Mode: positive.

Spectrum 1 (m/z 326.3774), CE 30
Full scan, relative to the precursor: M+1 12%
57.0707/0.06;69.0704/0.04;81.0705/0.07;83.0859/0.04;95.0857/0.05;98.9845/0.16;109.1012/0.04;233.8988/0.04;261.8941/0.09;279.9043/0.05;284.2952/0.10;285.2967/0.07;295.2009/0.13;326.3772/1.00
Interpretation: Ion formula probably C22H48N+. The call may need more than this one scan. RT 13.8 min.

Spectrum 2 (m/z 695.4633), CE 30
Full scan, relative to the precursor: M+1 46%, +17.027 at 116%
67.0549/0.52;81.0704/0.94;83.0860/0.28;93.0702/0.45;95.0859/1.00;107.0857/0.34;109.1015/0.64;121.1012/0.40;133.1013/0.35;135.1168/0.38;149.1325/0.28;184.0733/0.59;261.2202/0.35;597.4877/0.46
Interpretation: Precursor loses H3PO4 to 597.4877. By mass alone: 149.1325 C11H17+, 135.1168 C10H15+, 133.1013 C10H13+, 121.1012 C9H13+, 109.1015 C8H13+, 107.0857 C8H11+, 95.0859 C7H11+, 93.0702 C7H9+, 83.0860 C6H11+, 81.0704 C6H9+, 67.0549 C5H7+. No confident formula. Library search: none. RT 13.8 min.

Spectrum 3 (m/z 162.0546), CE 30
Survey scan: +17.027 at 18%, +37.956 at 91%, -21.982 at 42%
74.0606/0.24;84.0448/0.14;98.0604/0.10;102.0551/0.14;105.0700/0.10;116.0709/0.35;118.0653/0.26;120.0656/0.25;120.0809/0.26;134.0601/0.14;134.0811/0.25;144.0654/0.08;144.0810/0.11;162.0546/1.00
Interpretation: Ion C9H8NO2+, likely [M+H]+ of C9H7NO2; structure open. RT 13.8 min.

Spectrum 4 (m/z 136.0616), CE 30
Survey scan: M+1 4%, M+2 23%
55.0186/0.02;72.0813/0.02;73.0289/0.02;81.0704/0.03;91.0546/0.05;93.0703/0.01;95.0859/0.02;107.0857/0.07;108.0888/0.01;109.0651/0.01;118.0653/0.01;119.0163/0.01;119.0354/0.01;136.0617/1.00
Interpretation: Ion formula probably C5H6N5+. RT 13.8 min.

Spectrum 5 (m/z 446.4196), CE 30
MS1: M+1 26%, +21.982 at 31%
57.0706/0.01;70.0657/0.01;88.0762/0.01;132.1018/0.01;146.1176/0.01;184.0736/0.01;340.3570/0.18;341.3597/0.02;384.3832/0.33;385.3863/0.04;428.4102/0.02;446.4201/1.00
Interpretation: Likely CCCCCCCCCCCCCCCCCCN(CCOCCO)CCOCCO or a close isomer (C26H55NO4, [M+H]+). Class: Organonitrogen compounds. Confidence 0.71. RT 13.8 min.
Ranked candidates for C26H55NO4 [M+H]+: 0.71 CCCCCCCCCCCCCCCCCCN(CCOCCO)CCOCCO; 0.29 not listed
Peaks: 340.3570 C22H46NO+; 384.3832 C24H50NO2+; 428.4102 C26H54NO3+; 446.4201 precursor

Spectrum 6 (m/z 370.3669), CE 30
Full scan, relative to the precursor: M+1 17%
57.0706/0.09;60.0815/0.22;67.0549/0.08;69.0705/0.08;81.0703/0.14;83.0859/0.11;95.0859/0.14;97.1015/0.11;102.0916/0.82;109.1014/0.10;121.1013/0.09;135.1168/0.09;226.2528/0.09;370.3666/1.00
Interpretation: Ion formula probably C23H48NO2+. Confidence 0.78. RT 13.9 min.
Peaks: 57.0706 C4H9+; 67.0549 C5H7+; 69.0705 C5H9+; 81.0703 C6H9+; 83.0859 C6H11+; 95.0859 C7H11+; 97.1015 C7H13+; 109.1014 C8H13+; 121.1013 C9H13+; 135.1168 C10H15+; 226.2528 C15H32N+; 370.3666 precursor

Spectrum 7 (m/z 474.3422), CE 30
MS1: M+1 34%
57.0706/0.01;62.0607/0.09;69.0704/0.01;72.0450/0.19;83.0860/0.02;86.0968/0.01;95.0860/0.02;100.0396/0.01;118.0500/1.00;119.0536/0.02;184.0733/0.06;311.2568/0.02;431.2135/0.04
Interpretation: Tentative formulas, best first: C25H48NO7+, score 0.88. Assuming C25H48NO7+: peaks explained: 118.0500 C4H8NO3+, 72.0450 C3H6NO+, 62.0607 C2H8NO+. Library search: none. RT 13.9 min.

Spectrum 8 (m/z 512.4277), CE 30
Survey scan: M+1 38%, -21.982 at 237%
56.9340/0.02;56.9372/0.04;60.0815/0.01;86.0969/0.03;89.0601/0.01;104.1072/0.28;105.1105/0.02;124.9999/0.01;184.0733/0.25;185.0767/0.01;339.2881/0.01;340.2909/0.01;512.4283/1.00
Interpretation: By mass alone: 104.1072 C5H14NO+, 86.0969 C5H12N+. Tentative formulas, best first: C28H59NNaO5+, score 0.16. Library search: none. RT 13.9 min.

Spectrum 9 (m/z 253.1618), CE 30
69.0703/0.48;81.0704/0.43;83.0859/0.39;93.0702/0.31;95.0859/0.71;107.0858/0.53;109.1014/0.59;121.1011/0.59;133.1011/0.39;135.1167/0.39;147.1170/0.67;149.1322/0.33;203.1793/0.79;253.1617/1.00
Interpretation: By mass alone: 149.1322 C11H17+, 147.1170 C11H15+, 135.1167 C10H15+, 133.1011 C10H13+, 121.1011 C9H13+, 109.1014 C8H13+, 107.0858 C8H11+, 95.0859 C7H11+, 93.0702 C7H9+, 83.0859 C6H11+, 81.0704 C6H9+, 69.0703 C5H9+. No confident formula. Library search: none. RT 13.9 min.

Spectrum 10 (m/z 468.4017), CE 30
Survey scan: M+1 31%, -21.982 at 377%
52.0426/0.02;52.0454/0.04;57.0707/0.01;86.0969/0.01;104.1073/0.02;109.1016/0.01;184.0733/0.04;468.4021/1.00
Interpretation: By mass alone: 109.1016 C8H13+, 104.1073 C5H14NO+, 86.0969 C5H12N+. No confident formula. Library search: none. RT 13.9 min.

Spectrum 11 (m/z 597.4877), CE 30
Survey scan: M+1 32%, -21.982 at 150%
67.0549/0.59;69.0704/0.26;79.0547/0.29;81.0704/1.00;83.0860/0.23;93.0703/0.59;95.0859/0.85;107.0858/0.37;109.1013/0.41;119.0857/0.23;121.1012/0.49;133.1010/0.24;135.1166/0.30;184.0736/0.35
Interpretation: By mass alone: 135.1166 C10H15+, 133.1010 C10H13+, 121.1012 C9H13+, 119.0857 C9H11+, 109.1013 C8H13+, 107.0858 C8H11+, 95.0859 C7H11+, 93.0703 C7H9+, 83.0860 C6H11+, 81.0704 C6H9+, 79.0547 C6H7+, 69.0704 C5H9+, 67.0549 C5H7+. No confident formula. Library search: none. RT 13.9 min.

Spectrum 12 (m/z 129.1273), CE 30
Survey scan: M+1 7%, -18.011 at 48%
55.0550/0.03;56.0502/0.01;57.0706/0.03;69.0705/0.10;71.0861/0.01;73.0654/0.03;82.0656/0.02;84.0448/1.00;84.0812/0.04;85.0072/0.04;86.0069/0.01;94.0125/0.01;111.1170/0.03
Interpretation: Composition C8H17O+; not identified further. Another ion of the same compound would help confirm this. Some main peaks are unassigned, so the spectrum may be mixed. RT 13.9 min.

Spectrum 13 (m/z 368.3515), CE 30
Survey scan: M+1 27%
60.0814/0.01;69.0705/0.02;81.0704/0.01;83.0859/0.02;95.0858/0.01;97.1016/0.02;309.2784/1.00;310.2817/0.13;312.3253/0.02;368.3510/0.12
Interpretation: A weak lead: FA 18:1 ester of choline, C23H46NO2, [M]+. Confidence 0.65. RT 13.9 min.
Peaks: 309.2784 C20H37O2+; 368.3510 precursor

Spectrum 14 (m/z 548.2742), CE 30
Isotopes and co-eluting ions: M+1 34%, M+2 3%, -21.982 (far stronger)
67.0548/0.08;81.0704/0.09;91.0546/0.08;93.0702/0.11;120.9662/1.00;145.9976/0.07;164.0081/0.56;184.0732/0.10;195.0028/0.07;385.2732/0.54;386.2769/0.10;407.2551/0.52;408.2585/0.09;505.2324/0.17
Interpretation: Composition C27H44NNaO7P+; not identified further. RT 13.9 min.

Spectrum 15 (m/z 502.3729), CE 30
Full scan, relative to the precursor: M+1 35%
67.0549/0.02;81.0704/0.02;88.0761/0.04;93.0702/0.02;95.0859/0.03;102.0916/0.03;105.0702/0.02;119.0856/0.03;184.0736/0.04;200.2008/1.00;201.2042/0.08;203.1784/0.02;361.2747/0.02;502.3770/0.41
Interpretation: Ion formula probably C27H52NO7+. The call may need more than this one scan. Confidence 0.64. RT 13.9 min.
Peaks: 200.2008 C12H26NO+; 502.3770 precursor

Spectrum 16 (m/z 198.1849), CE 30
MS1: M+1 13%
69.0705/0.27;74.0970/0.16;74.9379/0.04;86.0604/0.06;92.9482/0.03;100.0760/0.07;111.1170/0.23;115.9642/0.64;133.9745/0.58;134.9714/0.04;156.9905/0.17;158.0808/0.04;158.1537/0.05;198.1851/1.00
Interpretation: Ion formula probably C12H24NO+. RT 13.9 min.

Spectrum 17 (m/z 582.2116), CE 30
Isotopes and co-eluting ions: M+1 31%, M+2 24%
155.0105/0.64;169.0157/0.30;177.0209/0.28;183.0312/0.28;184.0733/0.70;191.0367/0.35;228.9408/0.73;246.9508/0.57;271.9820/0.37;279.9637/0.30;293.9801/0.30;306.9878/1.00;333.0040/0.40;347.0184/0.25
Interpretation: No confident formula. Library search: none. RT 13.9 min.

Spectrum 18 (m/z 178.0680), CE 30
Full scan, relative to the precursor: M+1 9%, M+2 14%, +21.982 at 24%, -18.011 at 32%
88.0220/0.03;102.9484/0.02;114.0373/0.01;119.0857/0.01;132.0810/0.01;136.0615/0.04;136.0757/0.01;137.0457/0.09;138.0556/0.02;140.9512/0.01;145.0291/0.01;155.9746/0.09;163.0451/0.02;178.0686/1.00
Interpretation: By mass alone: 132.0810 C9H10N+, 119.0857 C9H11+. No confident formula. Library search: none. RT 13.9 min.

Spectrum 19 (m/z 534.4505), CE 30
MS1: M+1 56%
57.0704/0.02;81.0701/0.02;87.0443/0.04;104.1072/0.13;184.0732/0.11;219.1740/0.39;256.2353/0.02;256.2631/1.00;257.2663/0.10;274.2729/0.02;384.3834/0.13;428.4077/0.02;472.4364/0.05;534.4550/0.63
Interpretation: Ion formula probably C33H60NO4+. Confidence 0.52. RT 13.9 min.
Ranked candidates for C33H59NO4 [M+H]+: 0.13 CCCCCCCCCCCCN(CCO)CCOC(=O)CCc1cc(C(C)(C)C)c(O)c(C(C)(C)C)c1 (in silico); 0.87 not listed
Peaks: 87.0443 C4H7O2+; 104.1072 C5H14NO+; 184.0732 C9H12O4+•; 219.1740 C15H23O+; 256.2631 C16H34NO+; 384.3834 C24H50NO2+; 534.4550 precursor

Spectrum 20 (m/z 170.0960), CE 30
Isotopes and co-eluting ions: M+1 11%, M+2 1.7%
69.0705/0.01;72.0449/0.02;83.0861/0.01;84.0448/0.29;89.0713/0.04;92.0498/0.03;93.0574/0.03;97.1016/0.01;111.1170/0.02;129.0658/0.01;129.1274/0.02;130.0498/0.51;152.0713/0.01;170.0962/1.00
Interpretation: Ion formula probably C12H12N+. RT 13.9 min.

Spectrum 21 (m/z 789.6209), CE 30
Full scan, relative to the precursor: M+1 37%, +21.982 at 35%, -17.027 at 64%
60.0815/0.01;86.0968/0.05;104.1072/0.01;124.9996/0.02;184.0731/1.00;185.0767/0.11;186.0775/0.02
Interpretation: Likely the lipid PC 36:1 (C44H86NO8P, [M+H]+). What was isolated is the M+1 isotope of that ion. Confidence 0.75. RT 14.0 min.

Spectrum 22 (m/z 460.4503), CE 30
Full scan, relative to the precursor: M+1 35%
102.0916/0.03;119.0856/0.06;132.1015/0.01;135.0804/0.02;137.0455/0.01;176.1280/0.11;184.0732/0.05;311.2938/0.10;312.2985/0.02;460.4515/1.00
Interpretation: By mass alone: 135.0804 C9H11O+, 119.0856 C9H11+, 102.0916 C5H12NO+. No confident formula. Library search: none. RT 14.0 min.

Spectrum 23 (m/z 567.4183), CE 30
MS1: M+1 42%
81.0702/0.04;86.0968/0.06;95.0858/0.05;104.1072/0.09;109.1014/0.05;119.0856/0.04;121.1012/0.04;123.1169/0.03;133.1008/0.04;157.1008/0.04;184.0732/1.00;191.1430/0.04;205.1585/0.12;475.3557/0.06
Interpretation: By mass alone: 109.1014 C8H13+, 104.1072 C5H14NO+, 86.0968 C5H12N+. Tentative formulas, best first: C32H59N2O4S+, score 0.20. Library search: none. RT 14.0 min.

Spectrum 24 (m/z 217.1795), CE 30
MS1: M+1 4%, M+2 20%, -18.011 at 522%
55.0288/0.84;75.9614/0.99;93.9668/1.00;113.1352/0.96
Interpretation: Ion formula probably C12H25O3+. Some main peaks are unassigned, so the spectrum may be mixed. RT 14.0 min.

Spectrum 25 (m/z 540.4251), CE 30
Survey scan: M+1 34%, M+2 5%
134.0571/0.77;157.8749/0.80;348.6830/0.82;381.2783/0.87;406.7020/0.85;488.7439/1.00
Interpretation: Composition C31H58NO6+; not identified further. This scan alone may not settle the call. Some main peaks are unassigned, so the spectrum may be mixed. RT 14.0 min.

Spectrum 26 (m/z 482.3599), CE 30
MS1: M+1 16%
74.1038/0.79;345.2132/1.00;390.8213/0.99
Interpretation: Composition C24H53NO6P+; not identified further. This scan alone may not settle the call. Some main peaks are unassigned, so the spectrum may be mixed. RT 14.0 min.

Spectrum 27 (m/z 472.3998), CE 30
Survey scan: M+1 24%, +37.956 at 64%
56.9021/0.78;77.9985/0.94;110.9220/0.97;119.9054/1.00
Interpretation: Composition C27H54NO5+; not identified further. This scan alone may not settle the call. Some main peaks are unassigned, so the spectrum may be mixed. RT 14.0 min.

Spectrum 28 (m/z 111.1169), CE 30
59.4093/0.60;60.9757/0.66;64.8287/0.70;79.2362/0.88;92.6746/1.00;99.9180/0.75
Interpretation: Composition C8H15+; not identified further. This scan alone may not settle the call. Some main peaks are unassigned, so the spectrum may be mixed. RT 14.0 min.

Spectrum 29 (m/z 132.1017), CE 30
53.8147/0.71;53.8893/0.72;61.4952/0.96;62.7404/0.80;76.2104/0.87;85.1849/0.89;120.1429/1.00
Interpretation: Composition C6H14NO2+; not identified further. This scan alone may not settle the call. Some main peaks are unassigned, so the spectrum may be mixed. RT 14.1 min.

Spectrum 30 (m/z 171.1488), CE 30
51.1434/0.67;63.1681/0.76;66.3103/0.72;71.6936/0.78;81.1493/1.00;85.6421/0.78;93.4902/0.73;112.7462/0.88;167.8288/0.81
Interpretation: Ion formula probably C9H19N2O+. This scan alone may not settle the call. Some main peaks are unassigned, so the spectrum may be mixed. RT 14.1 min.

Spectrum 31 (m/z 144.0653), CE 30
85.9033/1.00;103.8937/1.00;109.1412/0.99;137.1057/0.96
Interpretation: Composition C6H10NO3+; not identified further. Some main peaks are unassigned, so the spectrum may be mixed. RT 14.1 min.

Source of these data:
Species: Mus musculus
MS platform: Thermo Q Exactive Orbitrap
Material: kidney
Strain: C57BL/6
Treatment: sham surgery
Time: day 21 after surgery
Method: positive mode
Sample: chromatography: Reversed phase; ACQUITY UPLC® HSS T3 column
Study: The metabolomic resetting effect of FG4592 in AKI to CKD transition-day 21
